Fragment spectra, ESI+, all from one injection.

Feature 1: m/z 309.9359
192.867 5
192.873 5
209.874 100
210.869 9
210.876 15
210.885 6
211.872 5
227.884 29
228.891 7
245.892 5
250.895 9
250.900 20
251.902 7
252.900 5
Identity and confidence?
Likely inorganic or metal-containing ion. Estimated probability 0.80. RT 14.0 min. Energy setting: 15.

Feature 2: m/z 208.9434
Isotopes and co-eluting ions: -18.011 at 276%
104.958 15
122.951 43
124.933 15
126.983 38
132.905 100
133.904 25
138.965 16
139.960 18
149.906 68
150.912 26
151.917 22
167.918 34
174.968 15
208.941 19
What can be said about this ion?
Likely inorganic or metal-containing ion. A better scan would help confirm this. Estimated probability 0.78. RT 14.4 min. Energy setting: 15.

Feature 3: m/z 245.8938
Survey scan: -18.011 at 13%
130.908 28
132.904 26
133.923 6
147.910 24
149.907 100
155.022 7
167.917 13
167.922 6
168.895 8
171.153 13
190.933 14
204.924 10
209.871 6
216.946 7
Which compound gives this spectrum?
Likely inorganic or metal-containing ion. A better scan would help confirm this. Estimated probability 0.78. RT 14.1 min. Energy setting: 15.

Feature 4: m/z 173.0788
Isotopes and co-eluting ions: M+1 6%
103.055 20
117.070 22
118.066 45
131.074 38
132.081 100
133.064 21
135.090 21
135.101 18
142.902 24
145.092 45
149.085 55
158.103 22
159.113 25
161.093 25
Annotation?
Unknown. RT 12.7 min. Energy setting: 15.

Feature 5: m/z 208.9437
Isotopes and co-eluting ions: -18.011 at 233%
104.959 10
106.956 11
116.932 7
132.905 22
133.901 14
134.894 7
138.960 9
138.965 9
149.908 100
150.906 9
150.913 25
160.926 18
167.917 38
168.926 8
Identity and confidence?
Likely inorganic or metal-containing ion. Estimated probability 0.80. RT 14.1 min. Energy setting: 15.

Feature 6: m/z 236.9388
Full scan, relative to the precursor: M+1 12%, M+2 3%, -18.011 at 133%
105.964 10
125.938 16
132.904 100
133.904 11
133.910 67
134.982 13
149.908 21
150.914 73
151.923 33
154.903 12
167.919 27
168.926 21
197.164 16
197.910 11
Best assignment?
Likely inorganic or metal-containing ion. Estimated probability 0.80. RT 14.1 min. Energy setting: 15.

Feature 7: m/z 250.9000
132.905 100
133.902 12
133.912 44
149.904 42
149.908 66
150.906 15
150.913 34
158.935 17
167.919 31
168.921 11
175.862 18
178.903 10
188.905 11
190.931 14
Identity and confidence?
Likely inorganic or metal-containing ion. A better scan would help confirm this. Estimated probability 0.78. RT 14.1 min. Energy setting: 15.

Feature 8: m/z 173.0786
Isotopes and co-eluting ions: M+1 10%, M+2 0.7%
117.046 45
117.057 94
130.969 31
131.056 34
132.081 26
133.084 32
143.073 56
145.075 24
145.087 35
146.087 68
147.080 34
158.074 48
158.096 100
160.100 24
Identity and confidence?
Unassigned. RT 12.4 min. Energy setting: 15.

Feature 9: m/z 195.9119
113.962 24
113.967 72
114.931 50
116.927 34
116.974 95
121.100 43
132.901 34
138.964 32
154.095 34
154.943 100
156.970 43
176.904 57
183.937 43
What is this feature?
Likely inorganic or metal-containing ion. A better scan would help confirm this. Estimated probability 0.78. RT 13.8 min. Energy setting: 15.

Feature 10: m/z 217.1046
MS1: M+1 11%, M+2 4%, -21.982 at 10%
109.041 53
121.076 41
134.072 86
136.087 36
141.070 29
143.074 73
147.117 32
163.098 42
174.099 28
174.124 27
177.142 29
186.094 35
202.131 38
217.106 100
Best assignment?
Losses from the precursor: HNCO to 174.099. Low-mass fragments fit 141.070 C11H9+. RT 12.9 min. Energy setting: 15.

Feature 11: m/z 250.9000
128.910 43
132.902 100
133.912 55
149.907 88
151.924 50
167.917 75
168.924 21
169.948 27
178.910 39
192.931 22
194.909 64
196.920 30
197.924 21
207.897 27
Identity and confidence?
Likely inorganic or metal-containing ion. A better scan would help confirm this. Estimated probability 0.78. The spectrum may be mixed. RT 14.7 min. Energy setting: 15.

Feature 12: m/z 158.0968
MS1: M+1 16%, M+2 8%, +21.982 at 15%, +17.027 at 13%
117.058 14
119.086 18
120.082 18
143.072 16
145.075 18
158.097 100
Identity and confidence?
Best ion formula, uncertain: C11H12N+. Estimated probability 0.62. RT 11.4 min. Energy setting: 15.
Structure candidates for C11H11N [M+H]+, most likely first: 9-methyl-1H-1-benzazepine, Cc1cccc2c1NC=CC=C2 0.14 | 4-methyl-7H-cyclohepta[c]pyridine, Cc1cncc2c1C=CCC=C2 0.04 | 3-methyl-7H-cyclohepta[c]pyridine, Cc1cc2c(cn1)C=CCC=C2 0.04 | other 0.78
Fragment ions: 119.086 C9H11+ | 120.082 C8H10N+ | 158.097 precursor

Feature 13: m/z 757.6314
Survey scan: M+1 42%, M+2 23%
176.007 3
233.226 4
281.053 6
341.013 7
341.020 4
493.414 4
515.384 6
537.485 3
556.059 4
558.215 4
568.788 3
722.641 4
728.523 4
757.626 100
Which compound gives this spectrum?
Best ion formula, uncertain: C46H86NaO6+. Another ion of the same compound would help confirm this. RT 13.1 min. Energy setting: 15.

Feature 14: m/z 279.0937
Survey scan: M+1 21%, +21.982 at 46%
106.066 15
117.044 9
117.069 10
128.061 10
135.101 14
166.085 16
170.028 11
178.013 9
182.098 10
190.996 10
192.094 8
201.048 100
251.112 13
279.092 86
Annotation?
Ion formula C18H16OP+; adduct and structure open. Some main peaks are unassigned, so the spectrum may be mixed. RT 11.2 min. Energy setting: 15.

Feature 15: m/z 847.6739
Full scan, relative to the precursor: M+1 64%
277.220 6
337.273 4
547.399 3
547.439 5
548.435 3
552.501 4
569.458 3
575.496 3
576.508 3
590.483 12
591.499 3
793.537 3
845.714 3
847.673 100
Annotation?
Best ion formula, uncertain: C53H92NaO6+. Another ion of the same compound would help confirm this. RT 12.8 min. Energy setting: 15.

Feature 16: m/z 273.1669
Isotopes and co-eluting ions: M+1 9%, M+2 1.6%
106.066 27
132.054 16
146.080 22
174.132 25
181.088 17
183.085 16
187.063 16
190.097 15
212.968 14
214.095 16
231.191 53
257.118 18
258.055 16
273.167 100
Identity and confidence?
Losses from the precursor: C3H9N to 214.095. Low-mass fragments fit 106.066 C7H8N+. RT 10.8 min. Energy setting: 15.

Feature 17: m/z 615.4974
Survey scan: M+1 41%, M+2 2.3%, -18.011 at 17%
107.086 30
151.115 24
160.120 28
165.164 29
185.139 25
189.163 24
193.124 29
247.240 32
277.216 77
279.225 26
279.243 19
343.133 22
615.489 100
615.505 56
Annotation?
Low-mass fragments fit 165.164 C12H21+, 107.086 C8H11+. RT 11.5 min. Energy setting: 15.

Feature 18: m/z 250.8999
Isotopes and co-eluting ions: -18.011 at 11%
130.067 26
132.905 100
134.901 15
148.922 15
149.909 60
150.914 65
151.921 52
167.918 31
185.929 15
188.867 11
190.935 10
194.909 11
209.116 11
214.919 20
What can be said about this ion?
Likely inorganic or metal-containing ion. A better scan would help confirm this. Estimated probability 0.78. RT 14.5 min. Energy setting: 15.

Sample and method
Acquired on: Waters SYNAPT G2-S
